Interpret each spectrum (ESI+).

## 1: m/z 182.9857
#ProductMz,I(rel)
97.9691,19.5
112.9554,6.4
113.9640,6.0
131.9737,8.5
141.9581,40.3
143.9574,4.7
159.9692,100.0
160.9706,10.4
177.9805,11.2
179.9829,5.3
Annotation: Reads as inorganic or metal-containing ion. RT 46 s.

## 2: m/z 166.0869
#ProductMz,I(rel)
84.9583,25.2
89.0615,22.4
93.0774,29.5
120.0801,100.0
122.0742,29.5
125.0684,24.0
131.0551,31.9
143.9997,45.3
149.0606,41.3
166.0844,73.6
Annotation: Ion C9H12NO2+, likely [M+H]+ of C9H11NO2; structure open. Much of the strong signal is not assigned to this ion. RT 49 s.

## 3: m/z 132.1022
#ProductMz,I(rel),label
86.0958,71.0,C5H12N+ (CH2O2 lost)
87.1006,8.5,
89.0597,7.2,C4H9O2+ (C2H5N lost)
98.9851,7.5,
109.0235,8.9,
113.9641,6.1,
114.9871,5.8,
115.0362,7.8,
121.0332,9.4,
132.1022,100.0,C6H14NO2+ precursor
Annotation: Tentatively Leucine, CC(C)CC(N)C(=O)O or a related isomer (C6H13NO2, [M+H]+). Likely class: Carboxylic acids and derivatives. A better scan would help confirm this. RT 50 s.
Candidates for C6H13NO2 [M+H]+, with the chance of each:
0.67 Leucine, CC(C)CC(N)C(=O)O
0.04 Isoleucine, CCC(C)C(N)C(=O)O
0.29 other

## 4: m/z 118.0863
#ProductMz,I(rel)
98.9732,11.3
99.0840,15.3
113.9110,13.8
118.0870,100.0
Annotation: Ion formula C5H12NO2+; adduct and structure open. RT 52 s.

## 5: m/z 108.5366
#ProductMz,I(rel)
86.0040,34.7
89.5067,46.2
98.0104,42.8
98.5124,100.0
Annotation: Reads as inorganic or metal-containing ion. A better scan would help confirm this. RT 73 s.

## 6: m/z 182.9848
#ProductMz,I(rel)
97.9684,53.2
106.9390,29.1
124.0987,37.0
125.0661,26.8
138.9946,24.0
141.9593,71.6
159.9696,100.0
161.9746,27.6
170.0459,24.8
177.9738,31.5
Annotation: Reads as inorganic or metal-containing ion. A better scan would help confirm this. RT 74 s.

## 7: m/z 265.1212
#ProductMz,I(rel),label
116.0193,40.0,
117.0555,37.4,C5H9O3+ (C5H12N2OS lost)
145.0686,51.0,C7H13OS+ (C3H8N2O3 lost)
162.0207,100.0,C5H8NO3S+ (C5H13NO lost)
173.1184,35.5,C9H17O3+ (CH4N2OS lost)
211.1025,37.4,
247.0588,34.2,
248.0956,84.5,C10H18NO4S+ (NH3 lost)
248.1348,35.5,
265.1237,62.6,C10H21N2O4S+ precursor
Annotation: Ion formula probably C10H21N2O4S+. A better scan would help confirm this. RT 75 s.

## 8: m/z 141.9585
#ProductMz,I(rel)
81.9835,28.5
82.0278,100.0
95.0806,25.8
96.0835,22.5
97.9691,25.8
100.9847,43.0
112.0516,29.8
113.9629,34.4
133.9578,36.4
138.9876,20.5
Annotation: Ion formula probably C4NO3S+. Another ion of the same compound would help confirm this. Much of the strong signal is not assigned to this ion. RT 75 s.

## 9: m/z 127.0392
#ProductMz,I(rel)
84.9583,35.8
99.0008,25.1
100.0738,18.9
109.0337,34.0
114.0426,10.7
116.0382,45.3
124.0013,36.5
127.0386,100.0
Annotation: Ion formula probably C6H7O3+. A better scan would help confirm this. RT 77 s.

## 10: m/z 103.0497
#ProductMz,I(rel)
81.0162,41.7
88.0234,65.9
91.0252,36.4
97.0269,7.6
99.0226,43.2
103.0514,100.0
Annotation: Ion formula probably C3H7N2O2+. RT 79 s.

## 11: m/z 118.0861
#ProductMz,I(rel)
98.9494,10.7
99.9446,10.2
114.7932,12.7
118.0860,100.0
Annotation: Ion formula probably C5H12NO2+. A better scan would help confirm this. RT 83 s.

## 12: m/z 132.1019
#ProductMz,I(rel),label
82.0699,6.9,
86.0959,80.9,C5H12N+ (CH2O2 lost)
97.0309,8.8,
102.9377,8.3,
112.0222,9.3,
113.9619,13.6,
116.0682,8.3,
119.0772,6.4,
122.0215,6.5,
132.1031,100.0,C6H14NO2+ precursor
Annotation: Ion C6H14NO2+, likely [M+H]+ of C6H13NO2; structure open. A better scan would help confirm this. RT 84 s.
Candidates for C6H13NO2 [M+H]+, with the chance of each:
0.12 Leucine, CC(C)CC(N)C(=O)O
0.06 Isoleucine, CCC(C)C(N)C(=O)O
0.82 other

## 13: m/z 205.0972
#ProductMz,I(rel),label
132.0778,5.2,
142.0746,5.5,
146.0582,23.8,
147.0619,9.2,
159.0921,10.0,C10H11N2+ tryptophan immonium
171.0661,4.9,
188.0714,100.0,C11H10NO2+ (NH3 lost)
188.0997,7.1,
189.0762,24.0,
205.0966,23.0,C11H13N2O2+ precursor
Annotation: [M+H]+ of C11H12N2O2, probably Tryptophan, NC(Cc1c[nH]c2ccccc12)C(=O)O. A better scan would help confirm this. RT 84 s.
Candidates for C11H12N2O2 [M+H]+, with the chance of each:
0.87 Tryptophan, NC(Cc1c[nH]c2ccccc12)C(=O)O
0.13 other

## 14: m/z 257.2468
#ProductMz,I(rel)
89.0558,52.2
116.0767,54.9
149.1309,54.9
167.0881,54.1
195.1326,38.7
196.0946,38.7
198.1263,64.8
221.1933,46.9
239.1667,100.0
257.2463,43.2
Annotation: Ion formula probably C16H33O2+. A better scan would help confirm this. Much of the strong signal is not assigned to this ion. RT 86 s.

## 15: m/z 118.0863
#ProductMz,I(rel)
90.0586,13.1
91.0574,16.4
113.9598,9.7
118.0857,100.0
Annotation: Ion formula probably C5H12NO2+. RT 87 s.

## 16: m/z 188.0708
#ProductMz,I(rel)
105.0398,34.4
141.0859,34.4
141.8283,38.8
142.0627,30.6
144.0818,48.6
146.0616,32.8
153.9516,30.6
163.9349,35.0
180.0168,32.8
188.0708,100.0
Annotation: Ion formula probably C11H10NO2+. Much of the strong signal is not assigned to this ion. RT 87 s.

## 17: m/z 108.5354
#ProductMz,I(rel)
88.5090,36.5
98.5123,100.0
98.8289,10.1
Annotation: Reads as inorganic or metal-containing ion. A better scan would help confirm this. RT 90 s.

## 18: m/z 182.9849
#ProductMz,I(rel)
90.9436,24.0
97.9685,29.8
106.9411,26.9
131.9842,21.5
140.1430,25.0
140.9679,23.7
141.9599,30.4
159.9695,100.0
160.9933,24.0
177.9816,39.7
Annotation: Reads as inorganic or metal-containing ion. A better scan would help confirm this. RT 97 s.

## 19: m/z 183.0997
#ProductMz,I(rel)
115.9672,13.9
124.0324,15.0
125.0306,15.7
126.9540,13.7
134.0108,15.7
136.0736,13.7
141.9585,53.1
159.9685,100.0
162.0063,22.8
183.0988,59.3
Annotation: Reads as inorganic or metal-containing ion. A better scan would help confirm this. RT 98 s.

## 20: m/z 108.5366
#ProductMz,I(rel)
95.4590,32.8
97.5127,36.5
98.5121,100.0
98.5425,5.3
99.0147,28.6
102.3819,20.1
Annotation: Reads as inorganic or metal-containing ion. A better scan would help confirm this. RT 99 s.

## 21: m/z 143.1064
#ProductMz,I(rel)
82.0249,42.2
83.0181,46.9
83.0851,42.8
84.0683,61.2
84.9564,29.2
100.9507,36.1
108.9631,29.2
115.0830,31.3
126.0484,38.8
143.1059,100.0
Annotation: Ion C8H15O2+, likely [M+H]+ of C8H14O2; structure open. Much of the strong signal is not assigned to this ion. RT 104 s.

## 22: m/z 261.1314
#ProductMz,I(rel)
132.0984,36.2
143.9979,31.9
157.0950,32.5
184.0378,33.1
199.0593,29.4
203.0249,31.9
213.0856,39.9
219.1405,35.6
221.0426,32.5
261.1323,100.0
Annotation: Ion formula probably C10H22NaO6+. Another ion of the same compound would help confirm this. Much of the strong signal is not assigned to this ion. RT 106 s.

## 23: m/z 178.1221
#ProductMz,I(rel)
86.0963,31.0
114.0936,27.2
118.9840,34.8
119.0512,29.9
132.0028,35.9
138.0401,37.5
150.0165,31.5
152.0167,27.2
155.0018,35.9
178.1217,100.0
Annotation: Ion formula probably C11H16NO+. A better scan would help confirm this. Much of the strong signal is not assigned to this ion. RT 107 s.

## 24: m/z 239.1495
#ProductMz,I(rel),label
89.0588,35.4,C4H9O2+ (C6H14O4 lost)
133.0856,38.8,C6H13O3+ (C4H10O3 lost)
139.9924,6.1,
151.0979,7.5,
177.1115,11.8,C8H17O4+ (C2H6O2 lost)
178.1118,5.8,
195.1217,13.4,C8H19O5+ (C2H4O lost)
220.0683,5.9,
223.1132,7.7,
239.1484,100.0,C10H23O6+ precursor
Annotation: [M+H]+ of C10H22O6, probably pentaethylene glycol, OCCOCCOCCOCCOCCO. A better scan would help confirm this. RT 112 s.
Candidates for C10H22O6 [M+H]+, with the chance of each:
0.83 pentaethylene glycol, OCCOCCOCCOCCOCCO
0.17 other

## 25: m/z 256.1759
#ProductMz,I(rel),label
89.0589,11.6,C4H9O2+ (C6H17NO4 lost)
133.0866,17.0,C6H13O3+ (C4H13NO3 lost)
177.1113,5.5,C8H17O4+ (C2H9NO2 lost)
239.1488,100.0,C10H23O6+ (NH3 lost)
240.1525,13.7,
Annotation: [M+NH4]+ of C10H22O6, probably pentaethylene glycol, OCCOCCOCCOCCOCCO. RT 112 s.
Candidates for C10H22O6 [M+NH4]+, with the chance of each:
0.89 pentaethylene glycol, OCCOCCOCCOCCOCCO
0.11 other

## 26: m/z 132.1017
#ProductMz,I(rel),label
79.0228,8.5,
86.0631,7.9,
86.0955,100.0,C5H12N+ (CH2O2 lost)
87.1000,12.4,
88.0104,8.2,
95.1175,7.7,
97.0309,8.5,
113.9620,7.8,
119.0534,10.4,
132.1023,70.3,C6H14NO2+ precursor
Annotation: Tentatively Leucine, CC(C)CC(N)C(=O)O or a related isomer (C6H13NO2, [M+H]+). Likely class: Carboxylic acids and derivatives. A better scan would help confirm this. RT 117 s.
Candidates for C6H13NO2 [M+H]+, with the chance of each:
0.56 Leucine, CC(C)CC(N)C(=O)O
0.06 Isoleucine, CCC(C)C(N)C(=O)O
0.38 other

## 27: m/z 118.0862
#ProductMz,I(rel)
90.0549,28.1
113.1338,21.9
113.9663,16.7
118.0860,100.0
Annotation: Ion formula C5H12NO2+; adduct and structure open. RT 117 s.

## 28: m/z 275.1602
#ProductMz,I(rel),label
101.0701,13.2,C4H9N2O+ (C8H14O4 lost)
111.0811,34.0,C7H11O+ (C5H12N2O4 lost)
129.0663,15.4,C5H9N2O2+ (C7H14O3 lost)
130.0504,26.9,C5H8NO3+ (C7H15NO2 lost)
131.0472,10.0,
147.0760,19.1,C5H11N2O3+ (C7H12O2 lost)
240.1213,11.9,C12H18NO4+ (H2O + NH3 lost)
257.1500,100.0,C12H21N2O4+ (H2O lost)
258.1543,32.6,
275.1598,12.9,C12H23N2O5+ precursor
Annotation: [M+H]+ of C12H22N2O5; best candidate, uncertain: N(2)-(3-hydroxy-3-methylhexanoyl)-glutamine, CCCC(C)(O)CC(=O)NC(CCC(N)=O)C(=O)O. RT 122 s.
Candidates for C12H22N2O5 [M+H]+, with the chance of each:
0.56 N(2)-(3-hydroxy-3-methylhexanoyl)-glutamine, CCCC(C)(O)CC(=O)NC(CCC(N)=O)C(=O)O
0.44 other

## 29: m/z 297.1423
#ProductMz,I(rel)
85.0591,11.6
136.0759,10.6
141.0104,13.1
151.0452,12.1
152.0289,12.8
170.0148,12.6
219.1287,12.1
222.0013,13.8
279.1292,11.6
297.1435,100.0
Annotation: Ion formula probably C12H22N2NaO5+. A better scan would help confirm this. RT 122 s.

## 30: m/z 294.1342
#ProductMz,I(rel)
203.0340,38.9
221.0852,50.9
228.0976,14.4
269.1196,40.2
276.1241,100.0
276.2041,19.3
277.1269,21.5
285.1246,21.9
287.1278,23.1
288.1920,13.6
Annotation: Ion formula probably C15H20NO5+. A better scan would help confirm this. Much of the strong signal is not assigned to this ion. RT 125 s.

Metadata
Source: Homo sapiens
Instrument: maXis
Material: skin swab, Armpit
Time: week 6
Treatment: common beauty products applied
Clinical group: healthy
Method: C18 positive ESI, maXis Q-TOF
Data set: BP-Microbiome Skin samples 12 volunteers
